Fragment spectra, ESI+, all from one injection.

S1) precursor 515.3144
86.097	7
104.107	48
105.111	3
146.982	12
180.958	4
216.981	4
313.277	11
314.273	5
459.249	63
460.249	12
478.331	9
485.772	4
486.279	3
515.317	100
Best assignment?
By mass alone: 104.107 C5H14NO+, 86.097 C5H12N+. RT = 435 s

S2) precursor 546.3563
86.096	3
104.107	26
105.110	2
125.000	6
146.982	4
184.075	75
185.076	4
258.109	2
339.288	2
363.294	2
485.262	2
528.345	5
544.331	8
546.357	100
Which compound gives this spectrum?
C28H53NO7P+; most likely C28H52NO7P as [M+H]+. No structure assigned. Likely class: Glycerophospholipids. This scan alone may not settle the call. RT = 437 s.
Peaks: m/z 86.096 C5H12N+; m/z 104.107 C5H14NO+; m/z 125.000 C2H6O4P+; m/z 184.075 C5H15NO4P+; m/z 528.345 C28H51NO6P+ (H2O lost); m/z 546.357 precursor

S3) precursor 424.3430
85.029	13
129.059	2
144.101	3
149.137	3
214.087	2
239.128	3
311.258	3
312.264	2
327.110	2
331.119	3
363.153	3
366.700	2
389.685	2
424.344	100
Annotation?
Tentative composition C25H46NO4+. RT = 437 s

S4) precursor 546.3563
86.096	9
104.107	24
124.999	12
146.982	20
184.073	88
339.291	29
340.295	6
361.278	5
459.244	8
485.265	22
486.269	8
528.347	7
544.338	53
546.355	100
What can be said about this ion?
C28H53NO7P+; most likely C28H52NO7P as [M+H]+. No structure assigned. Likely class: Glycerophospholipids. This scan alone may not settle the call. RT = 438 s.
Peaks: m/z 86.096 C5H12N+; m/z 104.107 C5H14NO+; m/z 124.999 C2H6O4P+; m/z 184.073 C5H15NO4P+; m/z 339.291 C21H39O3+; m/z 528.347 C28H51NO6P+ (H2O lost); m/z 546.355 precursor

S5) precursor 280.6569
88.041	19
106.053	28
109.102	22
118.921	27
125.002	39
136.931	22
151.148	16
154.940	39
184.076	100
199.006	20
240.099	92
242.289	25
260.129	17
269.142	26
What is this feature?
No annotation. RT = 440 s

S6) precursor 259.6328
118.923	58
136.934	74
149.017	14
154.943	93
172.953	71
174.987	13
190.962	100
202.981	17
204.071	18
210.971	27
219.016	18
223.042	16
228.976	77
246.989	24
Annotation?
Reads as inorganic or metal-containing ion. RT = 443 s

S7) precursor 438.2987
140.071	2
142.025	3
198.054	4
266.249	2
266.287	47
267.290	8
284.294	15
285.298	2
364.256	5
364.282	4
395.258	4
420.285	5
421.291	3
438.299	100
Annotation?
Composition C21H45NO6P+; not identified further. This scan alone may not settle the call. RT = 444 s

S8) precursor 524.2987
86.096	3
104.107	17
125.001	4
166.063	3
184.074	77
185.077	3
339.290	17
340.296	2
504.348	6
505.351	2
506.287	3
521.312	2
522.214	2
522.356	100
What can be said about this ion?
Composition C24H47NO9P+; not identified further. Likely class: Glycerophospholipids. RT = 444 s.
Peaks: m/z 104.107 C5H14NO+; m/z 184.074 C5H15NO4P+; m/z 339.290 C21H39O3+

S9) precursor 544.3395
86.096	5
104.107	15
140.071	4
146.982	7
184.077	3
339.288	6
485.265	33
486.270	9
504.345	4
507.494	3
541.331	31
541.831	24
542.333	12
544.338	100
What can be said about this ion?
C26H52NNaO7P+; most likely C26H52NO7P as [M+Na]+. No structure assigned. RT = 450 s

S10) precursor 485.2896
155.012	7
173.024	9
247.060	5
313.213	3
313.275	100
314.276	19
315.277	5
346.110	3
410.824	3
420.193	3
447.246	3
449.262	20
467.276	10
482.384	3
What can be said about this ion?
Tentatively the lipid LPG 16:0 (C22H45O9P, [M+H]+). This scan alone may not settle the call. RT = 455 s.
Peaks: m/z 313.275 C19H37O3+; m/z 467.276 C22H44O8P+ (H2O lost)

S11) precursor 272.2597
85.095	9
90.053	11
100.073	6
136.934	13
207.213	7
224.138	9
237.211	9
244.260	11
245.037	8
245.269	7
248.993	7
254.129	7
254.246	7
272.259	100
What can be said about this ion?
Tentative composition C16H34NO2+. RT = 456 s

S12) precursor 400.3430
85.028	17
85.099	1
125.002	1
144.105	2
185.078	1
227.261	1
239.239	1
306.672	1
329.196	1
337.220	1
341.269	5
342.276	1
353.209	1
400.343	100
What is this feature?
Composition C23H46NO4+; not identified further. Likely class: Fatty Acyls. This scan alone may not settle the call. RT = 457 s.
Peaks: m/z 85.028 C4H5O2+; m/z 341.269 C20H37O4+ (C3H9N lost); m/z 400.343 precursor

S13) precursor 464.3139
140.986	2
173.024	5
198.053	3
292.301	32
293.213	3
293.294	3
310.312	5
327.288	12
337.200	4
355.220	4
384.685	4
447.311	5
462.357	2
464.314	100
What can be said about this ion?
Tentatively the lipid LPE O-18:2 (C23H46NO6P, [M+H]+). This scan alone may not settle the call. RT = 457 s.
Peaks: m/z 198.053 C5H13NO5P+; m/z 292.301 C20H38N+; m/z 310.312 C20H40NO+; m/z 464.314 precursor

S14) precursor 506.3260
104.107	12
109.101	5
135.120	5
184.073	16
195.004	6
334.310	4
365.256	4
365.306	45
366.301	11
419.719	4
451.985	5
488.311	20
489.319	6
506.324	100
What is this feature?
Tentative composition C25H49NO7P+. Likely class: Glycerophospholipids. RT = 458 s.
Peaks: m/z 104.107 C5H14NO+; m/z 109.101 C8H13+; m/z 184.073 C5H15NO4P+; m/z 334.310 C22H40NO+; m/z 365.306 C23H41O3+; m/z 366.301 C22H40NO3+; m/z 506.324 precursor

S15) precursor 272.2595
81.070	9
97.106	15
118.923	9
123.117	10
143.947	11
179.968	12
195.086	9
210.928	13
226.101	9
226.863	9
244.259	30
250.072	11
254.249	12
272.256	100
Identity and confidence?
Losses from the precursor: H2O to 254.249. RT = 459 s

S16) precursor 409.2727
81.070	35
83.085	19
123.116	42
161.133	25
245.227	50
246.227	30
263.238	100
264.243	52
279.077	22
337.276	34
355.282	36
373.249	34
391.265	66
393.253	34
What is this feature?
By mass alone: 161.133 C12H17+, 123.116 C9H15+, 83.085 C6H11+, 81.070 C6H9+. RT = 461 s

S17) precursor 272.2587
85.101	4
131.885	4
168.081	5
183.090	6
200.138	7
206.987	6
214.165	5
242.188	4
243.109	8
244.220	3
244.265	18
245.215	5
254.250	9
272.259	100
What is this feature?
Composition C16H34NO2+; not identified further. RT = 463 s

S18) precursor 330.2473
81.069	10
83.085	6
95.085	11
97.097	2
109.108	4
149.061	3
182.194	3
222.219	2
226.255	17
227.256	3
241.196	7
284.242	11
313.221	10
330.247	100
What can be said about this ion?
Tentative composition C18H36NO2S+. This scan alone may not settle the call. RT = 464 s

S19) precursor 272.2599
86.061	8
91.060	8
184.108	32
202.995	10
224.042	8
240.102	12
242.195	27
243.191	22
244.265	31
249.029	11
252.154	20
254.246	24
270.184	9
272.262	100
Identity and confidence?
Losses from the precursor: CO to 244.265. RT = 464 s

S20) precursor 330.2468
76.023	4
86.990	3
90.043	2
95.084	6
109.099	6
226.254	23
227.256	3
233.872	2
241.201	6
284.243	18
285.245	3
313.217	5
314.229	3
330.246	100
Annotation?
Tentative composition C18H36NO2S+. This scan alone may not settle the call. RT = 465 s

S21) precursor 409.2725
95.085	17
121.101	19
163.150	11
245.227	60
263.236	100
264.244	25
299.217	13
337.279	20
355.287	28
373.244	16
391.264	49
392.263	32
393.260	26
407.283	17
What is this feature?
Candidate ion formulas, none certain: C27H37O3+ (score 0.54, explains 37%). Assuming C27H37O3+: fragment formulas: 391.264 C27H35O2+, 263.236 C18H31O+, 245.227 C18H29+, 121.101 C9H13+, 95.085 C7H11+. RT = 465 s

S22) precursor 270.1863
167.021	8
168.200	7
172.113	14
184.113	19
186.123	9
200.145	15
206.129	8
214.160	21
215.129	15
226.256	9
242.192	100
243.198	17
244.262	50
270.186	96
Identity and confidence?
Composition C18H24NO+; not identified further. This scan alone may not settle the call. RT = 465 s

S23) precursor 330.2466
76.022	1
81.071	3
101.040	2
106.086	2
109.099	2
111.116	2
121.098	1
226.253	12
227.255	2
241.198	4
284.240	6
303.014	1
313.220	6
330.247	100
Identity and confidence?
Tentative composition C18H36NO2S+. RT = 466 s.
Peaks: m/z 76.022 C2H6NS+; m/z 106.086 C4H12NO2+; m/z 111.116 C8H15+; m/z 226.253 C15H32N+; m/z 241.198 C15H29S+ (C3H7NO2 lost); m/z 313.220 C18H33O2S+ (NH3 lost); m/z 330.247 precursor

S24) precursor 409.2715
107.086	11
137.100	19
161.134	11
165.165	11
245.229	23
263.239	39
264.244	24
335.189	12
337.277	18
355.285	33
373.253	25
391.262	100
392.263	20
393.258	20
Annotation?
Losses from the precursor: H2O to 391.262. By mass alone: 107.086 C8H11+. RT = 466 s

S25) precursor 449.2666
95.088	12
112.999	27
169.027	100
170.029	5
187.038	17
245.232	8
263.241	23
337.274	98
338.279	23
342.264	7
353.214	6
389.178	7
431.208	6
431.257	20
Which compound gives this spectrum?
[M+H]+ of C22H41O7P; a weak lead is CCCCCC=CCC=CCCCCCCCC(=O)OCC(O)COP(=O)(O)OC or something close to it. Likely class: Glycerophospholipids. This scan alone may not settle the call. RT = 466 s.
Candidates for C22H41O7P [M+H]+, with the chance of each: CCCCCC=CCC=CCCCCCCCC(=O)OCC(O)COP(=O)(O)OC 0.55; CCCCCC=CCC=CCCCCCCCC(=O)OC(CO)COP(=O)(O)OC (in silico) 0.04; not listed 0.41
Peaks: m/z 112.999 CH6O4P+; m/z 169.027 C4H10O5P+; m/z 337.274 C21H37O3+; m/z 431.257 C22H40O6P+ (H2O lost)

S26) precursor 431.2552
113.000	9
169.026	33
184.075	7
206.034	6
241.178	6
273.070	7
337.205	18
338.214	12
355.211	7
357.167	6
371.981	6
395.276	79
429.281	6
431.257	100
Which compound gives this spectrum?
Tentative composition C22H40O6P+. Another ion of the same compound would help confirm this. RT = 467 s

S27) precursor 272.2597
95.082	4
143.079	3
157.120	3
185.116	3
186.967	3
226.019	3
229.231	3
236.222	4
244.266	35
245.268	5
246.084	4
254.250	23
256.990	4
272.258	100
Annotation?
Composition C16H34NO2+; not identified further. This scan alone may not settle the call. RT = 467 s

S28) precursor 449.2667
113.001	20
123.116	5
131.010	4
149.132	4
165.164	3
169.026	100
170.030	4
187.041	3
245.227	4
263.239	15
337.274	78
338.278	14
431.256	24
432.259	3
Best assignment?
[M+H]+ of C22H41O7P; a weak lead is CCCCCC=CCC=CCCCCCCCC(=O)OCC(O)COP(=O)(O)OC or something close to it. Likely class: Glycerophospholipids. RT = 469 s.
Candidates for C22H41O7P [M+H]+, with the chance of each: CCCCCC=CCC=CCCCCCCCC(=O)OCC(O)COP(=O)(O)OC 0.33; CCCCCC=CCC=CCCCCCCCC(=O)OC(CO)COP(=O)(O)OC (in silico) 0.04; not listed 0.63
Peaks: m/z 113.001 CH6O4P+; m/z 169.026 C4H10O5P+; m/z 245.227 C18H29+; m/z 337.274 C21H37O3+; m/z 431.256 C22H40O6P+ (H2O lost)

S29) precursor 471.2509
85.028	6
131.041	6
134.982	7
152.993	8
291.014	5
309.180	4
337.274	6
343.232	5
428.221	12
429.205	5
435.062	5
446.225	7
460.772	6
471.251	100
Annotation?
Tentative composition C22H41NaO7P+. Another ion of the same compound would help confirm this. RT = 471 s

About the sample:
Organism: Mus musculus
MS platform: Bruker impact HD (Q-TOF)
Time: embryonic day 17.5
Material: maternal small intestine
Dataset: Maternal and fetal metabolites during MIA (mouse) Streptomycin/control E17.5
